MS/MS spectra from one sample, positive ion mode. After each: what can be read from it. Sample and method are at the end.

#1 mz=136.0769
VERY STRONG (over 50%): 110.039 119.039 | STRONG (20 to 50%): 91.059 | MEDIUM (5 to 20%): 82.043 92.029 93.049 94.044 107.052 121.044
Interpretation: Tentative composition C8H10NO+. May be an in-source fragment. Much of the strong signal is not assigned to this ion. RT 0.4 min.

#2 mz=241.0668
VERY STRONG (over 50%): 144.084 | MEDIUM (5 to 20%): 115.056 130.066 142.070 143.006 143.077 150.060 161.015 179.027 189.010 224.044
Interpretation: No annotation. RT 1.5 min.

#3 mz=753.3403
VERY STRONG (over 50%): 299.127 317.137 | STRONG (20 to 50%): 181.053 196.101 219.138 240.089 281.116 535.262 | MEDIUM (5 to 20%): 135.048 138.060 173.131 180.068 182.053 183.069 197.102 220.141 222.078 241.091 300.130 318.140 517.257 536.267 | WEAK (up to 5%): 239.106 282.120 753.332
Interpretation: Not annotated. RT 2.6 min.

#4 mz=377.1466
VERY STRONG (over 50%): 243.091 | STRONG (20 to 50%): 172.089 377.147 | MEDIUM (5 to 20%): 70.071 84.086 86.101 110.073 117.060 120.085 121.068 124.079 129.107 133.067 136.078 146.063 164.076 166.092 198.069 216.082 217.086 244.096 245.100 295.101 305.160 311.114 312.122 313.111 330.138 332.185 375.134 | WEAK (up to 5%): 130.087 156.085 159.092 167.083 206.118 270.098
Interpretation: Tentatively Riboflavin, Cc1cc2nc3c(=O)[nH]c(=O)nc-3n(CC(O)C(O)C(O)CO)c2cc1C (C17H20N4O6, [M+H]+). Class: Pteridines and derivatives. Confidence 0.56. RT 3.2 min.
Assigned peaks: 377.147 = precursor; 312.122 = C13H18N3O6+ (C4H3N lost); 311.114 = C16H15N4O3+ (CH6O3 lost); 305.160 = C15H21N4O3+ (C2O3 lost); 270.098 = C12H16NO6+; 216.082 = C16H10N+; 206.118 = C12H16NO2+; 172.089 = C10H10N3+; 167.083 = C8H11N2O2+; 159.092 = C10H11N2+; 130.087 = C6H12NO2+; 110.073 = C5H8N3+
Structure candidates for C17H20N4O6 [M+H]+, most likely first: 56% Riboflavin, Cc1cc2nc3c(=O)[nH]c(=O)nc-3n(CC(O)C(O)C(O)CO)c2cc1C; 6% Cc1ccc2c(nc3c(=O)[nH]c(=O)nc-3n2CC(O)C(O)C(O)CO)c1C; 38% something else

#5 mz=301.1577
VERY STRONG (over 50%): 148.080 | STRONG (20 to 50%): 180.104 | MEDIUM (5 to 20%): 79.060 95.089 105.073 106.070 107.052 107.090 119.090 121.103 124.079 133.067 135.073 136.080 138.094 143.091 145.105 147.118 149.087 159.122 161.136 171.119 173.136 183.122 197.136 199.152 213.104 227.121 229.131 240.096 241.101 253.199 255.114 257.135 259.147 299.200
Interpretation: Tentative composition C17H21N2O3+. Another ion of the same compound would help confirm this. Much of the strong signal is not assigned to this ion. RT 4.1 min.

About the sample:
Organism: Mus musculus
Mass spectrometer: impact
Preparation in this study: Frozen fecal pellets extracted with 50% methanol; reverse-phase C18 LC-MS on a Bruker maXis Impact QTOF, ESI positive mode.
Latitude and longitude as deposited: 32.84 N, 117.26 W
Extract: 50% methanol
Material: feces
Health: Chagas disease (infected)
Time: day 35 post-infection
Treatment: Trypanosoma cruzi infection (CL+Luc)
Method: LC-MS C18 positive ESI, maXis Impact
Infection phase: post
Tags: Chagas, fecal, Trypanosoma cruzi
Repository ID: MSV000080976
